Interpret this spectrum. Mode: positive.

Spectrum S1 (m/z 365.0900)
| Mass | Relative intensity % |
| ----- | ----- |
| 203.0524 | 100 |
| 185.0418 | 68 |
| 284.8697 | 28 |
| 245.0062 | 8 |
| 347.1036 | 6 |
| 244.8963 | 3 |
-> Tentative formulas, best first: C15H17N4O5S+, score 0.31. Retention time: 135 s.

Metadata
Organism: Homo sapiens
Acquired on: LTQ Velos ETD
Clinical group: undiagnosed disease patient or relative
Method: LC-MS/MS lipidomics, positive mode
Material: cerebrospinal fluid
Title: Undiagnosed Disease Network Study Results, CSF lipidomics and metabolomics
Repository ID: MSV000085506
